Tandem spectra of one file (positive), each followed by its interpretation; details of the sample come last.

{"spectrum": "S1", "parentMz": 515.3724, "charge": "1+", "mass": [57.0704, 71.0859, 81.0701, 93.0701, 95.0492, 95.0857, 97.1014, 107.0857, 109.1014, 111.0805, 121.1013, 125.0963, 183.1019, 515.3716], "int": [11.8, 10.4, 19.6, 16.6, 13.7, 20.5, 10.3, 13.1, 16.6, 11.9, 10.2, 15.7, 11.5, 100.0], "ann": ["C4H9+", "C5H11+", "C6H9+", "C7H9+", "C6H7O+", "C7H11+", "C7H13+", "C8H11+", "C8H13+", "C7H11O+", "", "", "C10H15O3+", "C32H51O5+ (precursor)"]}
Call: Ion formula probably C32H51O5+. This scan alone may not settle the call. Retention time: 4.9 min.

{"spectrum": "S2", "parentMz": 501.3737, "charge": "1+", "mass": [57.0704, 69.0704, 71.0859, 81.0701, 87.0442, 89.0599, 95.0493, 95.0857, 107.0855, 109.0649, 109.1013, 439.3220, 485.3265, 501.3777], "int": [4.1, 3.9, 4.0, 5.1, 3.3, 3.9, 3.7, 6.6, 3.5, 3.3, 5.0, 3.7, 16.4, 100.0], "ann": ["C4H9+", "C5H9+", "C5H11+", "C6H9+", "C4H7O2+", "", "C6H7O+", "C7H11+", "C8H11+", "C7H9O+", "C8H13+", "", "", "C26H54NaO7+ (precursor)"]}
Call: C26H54NaO7+; most likely C26H54O7 as [M+Na]+. No structure assigned. Another ion of the same compound would help confirm this. Retention time: 4.9 min.

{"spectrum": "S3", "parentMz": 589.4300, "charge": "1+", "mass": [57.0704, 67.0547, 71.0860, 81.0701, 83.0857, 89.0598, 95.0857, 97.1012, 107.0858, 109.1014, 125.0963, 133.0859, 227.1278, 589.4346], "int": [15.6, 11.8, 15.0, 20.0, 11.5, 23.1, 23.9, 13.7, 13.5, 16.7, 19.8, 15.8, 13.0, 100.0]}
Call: Fragments with one fitting formula: 109.1014 C8H13+, 107.0858 C8H11+, 97.1012 C7H13+, 95.0857 C7H11+, 89.0598 C4H9O2+, 83.0857 C6H11+, 81.0701 C6H9+, 71.0860 C5H11+, 67.0547 C5H7+, 57.0704 C4H9+. Ranked ion formulas (unconfirmed): C32H61O9+ (score 0.46, explains 100%). Retention time: 4.9 min.

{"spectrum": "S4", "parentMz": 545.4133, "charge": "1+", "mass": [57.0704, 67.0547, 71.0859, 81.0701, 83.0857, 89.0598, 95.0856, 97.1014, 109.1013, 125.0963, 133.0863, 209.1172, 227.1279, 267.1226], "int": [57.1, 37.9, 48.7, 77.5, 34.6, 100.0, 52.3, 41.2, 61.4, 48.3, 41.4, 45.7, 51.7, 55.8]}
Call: Fragments with one fitting formula: 109.1013 C8H13+, 97.1014 C7H13+, 95.0856 C7H11+, 89.0598 C4H9O2+, 83.0857 C6H11+, 81.0701 C6H9+, 71.0859 C5H11+, 67.0547 C5H7+, 57.0704 C4H9+. Ranked ion formulas (unconfirmed): C29H57N2O7+ (score 0.10, explains 96%). Retention time: 4.9 min.

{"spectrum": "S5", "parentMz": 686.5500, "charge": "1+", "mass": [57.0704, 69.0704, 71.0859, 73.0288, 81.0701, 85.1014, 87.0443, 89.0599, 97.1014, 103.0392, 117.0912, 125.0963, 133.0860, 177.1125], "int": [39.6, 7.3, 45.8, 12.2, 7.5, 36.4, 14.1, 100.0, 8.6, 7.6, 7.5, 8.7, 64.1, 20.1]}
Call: Fragments with one fitting formula: 103.0392 C4H7O3+, 97.1014 C7H13+, 89.0599 C4H9O2+, 87.0443 C4H7O2+, 85.1014 C6H13+, 81.0701 C6H9+, 73.0288 C3H5O2+, 71.0859 C5H11+, 69.0704 C5H9+, 57.0704 C4H9+. Retention time: 4.9 min.

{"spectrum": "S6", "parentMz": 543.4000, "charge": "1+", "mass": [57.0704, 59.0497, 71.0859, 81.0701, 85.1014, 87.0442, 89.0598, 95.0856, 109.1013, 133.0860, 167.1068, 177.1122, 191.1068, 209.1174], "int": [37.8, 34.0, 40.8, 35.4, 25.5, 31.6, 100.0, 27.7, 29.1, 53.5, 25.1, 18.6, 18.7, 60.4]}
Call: Fragments with one fitting formula: 109.1013 C8H13+, 95.0856 C7H11+, 89.0598 C4H9O2+, 87.0442 C4H7O2+, 85.1014 C6H13+, 81.0701 C6H9+, 71.0859 C5H11+, 59.0497 C3H7O+, 57.0704 C4H9+. Ranked ion formulas (unconfirmed): C29H55N2O7+ (score 0.17, explains 100%). Retention time: 4.9 min.

{"spectrum": "S7", "parentMz": 716.5500, "charge": "1+", "mass": [57.0704, 71.0859, 73.0651, 83.0859, 85.1014, 87.0442, 89.0599, 97.1013, 99.1169, 117.0910, 133.0860, 177.1125, 197.2256, 447.3480], "int": [32.6, 35.1, 8.3, 4.3, 24.5, 12.0, 100.0, 5.0, 3.6, 7.0, 55.8, 16.0, 3.8, 4.5], "ann": ["C4H9+", "C5H11+", "C4H9O+", "C6H11+", "C6H13+", "C4H7O2+", "C4H9O2+", "C7H13+", "", "C6H13O2+", "", "C8H17O4+", "", ""]}
Call: [M+NH4]+ of C36H74O12; a weak lead is CCCCCCCCCCCCCCOCCOCCOCCOCCOCCOCCOCCOCCOCCOCCOCCO or something close to it. Class: Organooxygen compounds. Retention time: 4.9 min.
Chance of each structure for C36H74O12 [M+NH4]+: CCCCCCCCCCCCCCOCCOCCOCCOCCOCCOCCOCCOCCOCCOCCOCCO (56%); other (44%)

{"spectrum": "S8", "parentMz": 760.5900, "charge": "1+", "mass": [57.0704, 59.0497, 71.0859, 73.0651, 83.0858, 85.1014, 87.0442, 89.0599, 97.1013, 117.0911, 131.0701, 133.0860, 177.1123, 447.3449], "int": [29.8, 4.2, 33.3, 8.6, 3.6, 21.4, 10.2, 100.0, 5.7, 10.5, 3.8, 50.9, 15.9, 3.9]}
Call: Fragments with one fitting formula: 97.1013 C7H13+, 89.0599 C4H9O2+, 87.0442 C4H7O2+, 85.1014 C6H13+, 71.0859 C5H11+, 57.0704 C4H9+. Retention time: 4.9 min.

{"spectrum": "S9", "parentMz": 429.2852, "charge": "1+", "mass": [57.0704, 71.0495, 95.0857, 107.0856, 125.0962, 151.0755, 179.0704, 197.0810, 207.0655, 225.0761, 226.0794, 243.0864, 253.1433, 281.1382], "int": [4.8, 49.9, 5.2, 6.2, 24.9, 23.7, 34.2, 29.2, 9.6, 100.0, 12.1, 8.9, 5.7, 5.2], "ann": ["C4H9+", "C4H7O+", "C7H11+", "C8H11+", "", "C9H11O2+", "C10H11O3+", "C10H13O4+", "C11H11O4+", "C11H13O5+", "", "C11H15O6+", "C14H21O4+", ""]}
Call: C23H41O7+; most likely C23H40O7 as [M+H]+. No structure assigned. Retention time: 4.9 min.

{"spectrum": "S10", "parentMz": 531.3700, "charge": "1+", "mass": [57.0704, 59.0497, 67.0546, 81.0701, 89.0599, 95.0857, 109.1013, 155.1066, 201.1487, 233.1151, 234.1182, 319.2242, 321.2401, 531.3679], "int": [20.5, 28.2, 11.1, 14.7, 17.7, 21.2, 15.2, 11.0, 14.2, 94.1, 11.8, 17.1, 32.5, 100.0], "ann": ["C4H9+", "C3H7O+", "C5H7+", "C6H9+", "", "C7H11+", "C8H13+", "C9H15O2+", "C11H21O3+", "C12H18NaO3+", "", "C18H32NaO3+", "", "C30H52NaO6+ (precursor)"]}
Call: Ion formula probably C30H52NaO6+. Retention time: 4.9 min.

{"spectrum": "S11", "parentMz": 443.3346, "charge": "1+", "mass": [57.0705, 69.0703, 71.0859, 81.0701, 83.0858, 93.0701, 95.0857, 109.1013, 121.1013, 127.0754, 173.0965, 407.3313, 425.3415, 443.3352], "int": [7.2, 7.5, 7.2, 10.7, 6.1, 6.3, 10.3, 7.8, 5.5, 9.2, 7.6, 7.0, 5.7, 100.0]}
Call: Fragments with one fitting formula: 109.1013 C8H13+, 95.0857 C7H11+, 93.0701 C7H9+, 83.0858 C6H11+, 81.0701 C6H9+, 71.0859 C5H11+, 69.0703 C5H9+, 57.0705 C4H9+. Ranked ion formulas (unconfirmed): C25H47O6+ (score 0.19, explains 90%). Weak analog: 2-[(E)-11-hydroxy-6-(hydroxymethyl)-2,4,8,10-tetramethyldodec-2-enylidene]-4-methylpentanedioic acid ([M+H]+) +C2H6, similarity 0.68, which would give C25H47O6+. Retention time: 4.9 min.

{"spectrum": "S12", "parentMz": 446.3092, "charge": "1+", "mass": [57.0704, 69.0703, 71.0495, 71.0858, 81.0701, 89.0598, 95.0856, 107.0856, 109.1013, 125.0962, 151.0755, 179.0702, 197.0811, 225.0759], "int": [23.2, 21.2, 44.1, 24.0, 29.6, 22.0, 32.9, 20.4, 30.3, 23.3, 20.6, 33.1, 25.8, 100.0], "ann": ["C4H9+", "C5H9+", "C4H7O+", "C5H11+", "C6H9+", "C4H9O2+", "C7H11+", "C8H11+", "C8H13+", "", "C9H11O2+", "C10H11O3+", "C10H13O4+", "C11H13O5+"]}
Call: C23H44NO7+; most likely C23H40O7 as [M+NH4]+. No structure assigned. Retention time: 4.9 min.

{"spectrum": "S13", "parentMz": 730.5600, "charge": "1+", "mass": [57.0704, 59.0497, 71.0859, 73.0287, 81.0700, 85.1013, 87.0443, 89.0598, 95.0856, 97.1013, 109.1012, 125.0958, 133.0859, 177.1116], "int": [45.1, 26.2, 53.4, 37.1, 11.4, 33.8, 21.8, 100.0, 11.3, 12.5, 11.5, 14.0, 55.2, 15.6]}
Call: Fragments with one fitting formula: 109.1012 C8H13+, 97.1013 C7H13+, 95.0856 C7H11+, 89.0598 C4H9O2+, 87.0443 C4H7O2+, 85.1013 C6H13+, 81.0700 C6H9+, 73.0287 C3H5O2+, 71.0859 C5H11+, 59.0497 C3H7O+, 57.0704 C4H9+. Retention time: 4.9 min.

{"spectrum": "S14", "parentMz": 435.3700, "charge": "1+", "mass": [57.0704, 69.0702, 71.0858, 81.0700, 85.1013, 87.0442, 89.0598, 93.0700, 95.0856, 109.1012, 131.0704, 133.0859, 219.1229, 239.1485], "int": [58.8, 12.1, 65.6, 11.9, 44.1, 76.0, 100.0, 10.1, 15.9, 11.0, 11.8, 47.6, 9.7, 12.5], "ann": ["C4H9+", "C5H9+", "C5H11+", "C6H9+", "C6H13+", "C4H7O2+", "", "C7H9+", "C7H11+", "C8H13+", "C6H11O3+", "", "C10H19O5+", "C10H23O6+"]}
Call: Ion formula probably C24H51O6+. Retention time: 4.9 min.
Chance of each structure for C24H50O6 [M+H]+: CCCCCCCCCCCCCCOCCOCCOCCOCCOCCO (43%); other (57%)

{"spectrum": "S15", "parentMz": 804.6096, "charge": "1+", "mass": [57.0704, 59.0496, 71.0859, 73.0650, 81.0700, 85.1014, 87.0443, 89.0598, 95.0856, 109.1011, 117.0910, 125.0960, 133.0860, 177.1127], "int": [26.0, 7.9, 27.1, 7.4, 4.5, 18.0, 15.4, 100.0, 12.1, 7.5, 8.9, 8.6, 52.4, 15.1], "ann": ["C4H9+", "C3H7O+", "C5H11+", "C4H9O+", "C6H9+", "C6H13+", "C4H7O2+", "C4H9O2+", "C7H11+", "C8H13+", "C6H13O2+", "", "", "C8H17O4+"]}
Call: [M+NH4]+ of C40H82O14; a weak lead is CCCCCCCCCCCCCCOCCOCCOCCOCCOCCOCCOCCOCCOCCOCCOCCOCCOCCO or something close to it. Class: Organooxygen compounds. Retention time: 5.0 min.
Chance of each structure for C40H82O14 [M+NH4]+: CCCCCCCCCCCCCCOCCOCCOCCOCCOCCOCCOCCOCCOCCOCCOCCOCCOCCO (37%); other (63%)

{"spectrum": "S16", "parentMz": 584.4744, "charge": "1+", "mass": [57.0704, 71.0858, 73.0651, 85.1013, 87.0441, 89.0598, 99.1168, 117.0910, 133.0859, 177.1122, 197.2266, 221.1387, 371.2274, 567.4467], "int": [29.7, 36.0, 6.1, 23.4, 6.0, 100.0, 3.5, 5.5, 61.4, 19.6, 3.7, 3.4, 7.4, 3.8], "ann": ["C4H9+", "C5H11+", "C4H9O+", "C6H13+", "C4H7O2+", "C4H9O2+", "", "C6H13O2+", "", "C8H17O4+", "", "", "C16H35O9+", ""]}
Call: [M+NH4]+ of C30H62O9; a weak lead is CCCCCCCCCCCCCCOCCOCCOCCOCCOCCOCCOCCOCCO or something close to it. Class: Organooxygen compounds. Retention time: 5.0 min.
Chance of each structure for C30H62O9 [M+NH4]+: CCCCCCCCCCCCCCOCCOCCOCCOCCOCCOCCOCCOCCO (51%); other (49%)

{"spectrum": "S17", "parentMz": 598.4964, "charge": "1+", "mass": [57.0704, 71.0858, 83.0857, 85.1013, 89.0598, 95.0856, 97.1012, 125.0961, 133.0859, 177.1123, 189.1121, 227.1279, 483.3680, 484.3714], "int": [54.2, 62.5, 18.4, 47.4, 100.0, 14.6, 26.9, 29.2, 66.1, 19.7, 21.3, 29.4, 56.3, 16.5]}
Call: Fragments with one fitting formula: 97.1012 C7H13+, 95.0856 C7H11+, 89.0598 C4H9O2+, 85.1013 C6H13+, 83.0857 C6H11+, 71.0858 C5H11+, 57.0704 C4H9+. Retention time: 5.0 min.

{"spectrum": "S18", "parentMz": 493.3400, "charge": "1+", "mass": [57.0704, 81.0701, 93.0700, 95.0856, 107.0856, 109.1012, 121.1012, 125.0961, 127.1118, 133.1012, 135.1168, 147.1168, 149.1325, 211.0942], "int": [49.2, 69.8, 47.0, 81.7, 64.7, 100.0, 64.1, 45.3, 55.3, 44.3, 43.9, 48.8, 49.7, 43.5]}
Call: Fragments with one fitting formula: 149.1325 C11H17+, 147.1168 C11H15+, 135.1168 C10H15+, 109.1012 C8H13+, 107.0856 C8H11+, 95.0856 C7H11+, 93.0700 C7H9+, 81.0701 C6H9+, 57.0704 C4H9+. Retention time: 5.0 min.

{"spectrum": "S19", "parentMz": 337.1046, "charge": "1+", "mass": [57.0704, 67.0546, 69.0702, 71.0859, 81.0701, 83.0857, 95.0856, 97.1013, 109.1013, 111.1169, 121.1013, 135.1169, 149.1326, 337.1046], "int": [14.5, 7.7, 19.6, 12.2, 14.5, 21.6, 18.0, 23.8, 12.2, 10.9, 9.3, 7.3, 7.2, 100.0], "ann": ["C4H9+", "C5H7+", "C5H9+", "C5H11+", "C6H9+", "C6H11+", "C7H11+", "C7H13+", "C8H13+", "", "", "C10H15+", "", "C18H18NaO5+ (precursor)"]}
Call: C18H18NaO5+; most likely C18H18O5 as [M+Na]+. No structure assigned. Retention time: 5.0 min.

{"spectrum": "S20", "parentMz": 395.3660, "charge": "1+", "mass": [57.0704, 69.0702, 71.0858, 81.0701, 85.1013, 89.0598, 95.0856, 107.0855, 109.1012, 133.1012, 145.1012, 147.1168, 159.1170, 395.3666], "int": [45.0, 35.6, 66.4, 100.0, 36.0, 36.1, 53.6, 28.3, 32.1, 58.9, 83.7, 47.2, 75.4, 94.4], "ann": ["C4H9+", "C5H9+", "C5H11+", "C6H9+", "C6H13+", "", "C7H11+", "C8H11+", "C8H13+", "", "C11H13+", "C11H15+", "C12H15+", "C29H47+ (precursor)"]}
Call: C29H47+; most likely C29H50O2 as [M+H-2H2O]+. No structure assigned. Class: Steroids and steroid derivatives. Retention time: 5.0 min.

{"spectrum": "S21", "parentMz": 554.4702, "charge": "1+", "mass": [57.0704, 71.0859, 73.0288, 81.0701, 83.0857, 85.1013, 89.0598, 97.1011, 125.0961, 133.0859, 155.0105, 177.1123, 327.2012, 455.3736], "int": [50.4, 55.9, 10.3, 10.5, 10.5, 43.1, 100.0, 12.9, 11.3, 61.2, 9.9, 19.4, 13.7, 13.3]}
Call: Fragments with one fitting formula: 97.1011 C7H13+, 89.0598 C4H9O2+, 85.1013 C6H13+, 83.0857 C6H11+, 81.0701 C6H9+, 73.0288 C3H5O2+, 71.0859 C5H11+, 57.0704 C4H9+. Retention time: 5.0 min.

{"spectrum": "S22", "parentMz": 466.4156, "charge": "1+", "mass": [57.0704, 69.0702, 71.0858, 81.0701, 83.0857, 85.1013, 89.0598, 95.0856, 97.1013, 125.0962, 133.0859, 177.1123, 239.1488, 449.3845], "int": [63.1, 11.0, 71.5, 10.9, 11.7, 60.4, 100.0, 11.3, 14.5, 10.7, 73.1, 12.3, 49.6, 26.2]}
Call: Fragments with one fitting formula: 97.1013 C7H13+, 95.0856 C7H11+, 89.0598 C4H9O2+, 85.1013 C6H13+, 83.0857 C6H11+, 81.0701 C6H9+, 71.0858 C5H11+, 69.0702 C5H9+, 57.0704 C4H9+. Retention time: 5.0 min.

{"spectrum": "S23", "parentMz": 581.3440, "charge": "1+", "mass": [57.0704, 71.0858, 81.0701, 83.0857, 95.0855, 97.1012, 109.1012, 125.0961, 153.0910, 155.0104, 189.1121, 227.1280, 483.3680, 484.3715], "int": [32.6, 29.4, 21.9, 28.2, 26.4, 60.2, 19.1, 68.1, 33.1, 26.5, 48.1, 60.0, 100.0, 31.4], "ann": ["C4H9+", "C5H11+", "C6H9+", "C6H11+", "C7H11+", "C7H13+", "C8H13+", "", "C9H13O2+", "C3H8O5P+", "C9H17O4+", "C12H19O4+", "C28H51O6+ (loss of H3PO4)", ""]}
Call: Likely the lipid PA 25:1;O2 (C28H53O10P, [M+H]+). Retention time: 5.0 min.

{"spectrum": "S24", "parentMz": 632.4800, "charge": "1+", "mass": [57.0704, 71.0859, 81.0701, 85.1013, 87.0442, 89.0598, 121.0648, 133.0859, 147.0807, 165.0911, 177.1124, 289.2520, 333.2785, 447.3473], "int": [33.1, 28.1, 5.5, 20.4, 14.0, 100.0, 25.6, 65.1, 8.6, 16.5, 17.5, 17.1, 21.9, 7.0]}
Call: Fragments with one fitting formula: 89.0598 C4H9O2+, 87.0442 C4H7O2+, 85.1013 C6H13+, 81.0701 C6H9+, 71.0859 C5H11+, 57.0704 C4H9+. Retention time: 5.0 min.

{"spectrum": "S25", "parentMz": 490.3000, "charge": "1+", "mass": [57.0704, 95.0856, 109.1013, 113.0233, 125.0961, 166.9976, 169.0860, 185.0081, 227.1277, 231.0134, 245.1380, 285.2423, 315.1431, 371.2065], "int": [36.4, 18.9, 17.9, 100.0, 17.5, 23.8, 37.5, 15.8, 20.0, 19.4, 19.2, 28.6, 31.3, 16.9], "ann": ["C4H9+", "C7H11+", "C8H13+", "C5H5O3+", "", "", "C9H13O3+", "C7H5O6+", "C12H19O4+", "C8H7O8+", "C12H21O5+", "C17H33O3+", "C15H23O7+", "C19H31O7+"]}
Call: C24H44NO9+; most likely C24H40O9 as [M+NH4]+. No structure assigned. Class: Carboxylic acids and derivatives. This scan alone may not settle the call. Retention time: 5.0 min.

{"spectrum": "S26", "parentMz": 452.3950, "charge": "1+", "mass": [57.0704, 69.0703, 71.0859, 85.1013, 89.0598, 90.0631, 133.0859, 134.0893, 151.0966, 177.1123, 239.1490, 240.1523, 435.3685, 436.3717], "int": [30.2, 3.5, 33.6, 22.8, 100.0, 3.7, 59.4, 3.6, 4.5, 10.4, 32.5, 3.6, 15.7, 4.7], "ann": ["C4H9+", "", "C5H11+", "C6H13+", "", "", "", "", "C6H15O4+", "", "C10H23O6+", "", "C24H51O6+ (loss of NH3)", ""]}
Call: [M+NH4]+ of C24H50O6; a weak lead is CCCCCCCCCCCCCCOCCOCCOCCOCCOCCO or something close to it. Class: Organooxygen compounds. Retention time: 5.0 min.
Chance of each structure for C24H50O6 [M+NH4]+: CCCCCCCCCCCCCCOCCOCCOCCOCCOCCO (55%); other (45%)

{"spectrum": "S27", "parentMz": 465.3345, "charge": "1+", "mass": [57.0704, 69.0702, 71.0858, 73.0286, 81.0700, 85.1013, 89.0598, 95.0854, 103.0390, 133.0859, 177.1121, 239.1488, 449.3844, 465.3331], "int": [42.5, 5.7, 50.3, 5.6, 5.1, 39.4, 73.6, 6.0, 6.7, 52.4, 8.9, 39.1, 20.9, 100.0], "ann": ["C4H9+", "C5H9+", "C5H11+", "C3H5O2+", "C6H9+", "C6H13+", "", "C7H11+", "C4H7O3+", "", "", "", "", "C29H46NaO3+ (precursor)"]}
Call: Ion formula probably C29H46NaO3+. Another ion of the same compound would help confirm this. Retention time: 5.0 min.

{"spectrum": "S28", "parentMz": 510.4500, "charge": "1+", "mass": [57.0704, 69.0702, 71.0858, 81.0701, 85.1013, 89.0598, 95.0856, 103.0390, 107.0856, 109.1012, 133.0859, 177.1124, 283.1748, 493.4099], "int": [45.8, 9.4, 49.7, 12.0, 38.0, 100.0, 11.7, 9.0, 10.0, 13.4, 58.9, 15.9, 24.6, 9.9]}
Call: Fragments with one fitting formula: 109.1012 C8H13+, 107.0856 C8H11+, 103.0390 C4H7O3+, 95.0856 C7H11+, 89.0598 C4H9O2+, 85.1013 C6H13+, 81.0701 C6H9+, 71.0858 C5H11+, 69.0702 C5H9+, 57.0704 C4H9+. Retention time: 5.0 min.

{"spectrum": "S29", "parentMz": 443.3528, "charge": "1+", "mass": [57.0704, 69.0702, 71.0858, 81.0701, 83.0857, 95.0855, 97.1012, 107.0855, 109.1012, 127.0753, 133.1012, 299.2571, 425.3420, 443.3526], "int": [9.7, 11.4, 10.0, 15.5, 9.6, 13.2, 9.6, 6.7, 9.2, 7.4, 7.8, 16.3, 7.9, 100.0], "ann": ["C4H9+", "C5H9+", "C5H11+", "C6H9+", "C6H11+", "C7H11+", "C7H13+", "C8H11+", "C8H13+", "C7H11O2+", "", "C18H35O3+", "C29H45O2+ (loss of H2O)", "C29H47O3+ (precursor)"]}
Call: Ion formula C29H47O3+; adduct and structure open. This scan alone may not settle the call. Retention time: 5.0 min.

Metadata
Species: Homo sapiens
Mass spectrometer: Q Exactive
Material: arm skin swab
Time: day 3
Extract: ethanol-water (9:1)
Method: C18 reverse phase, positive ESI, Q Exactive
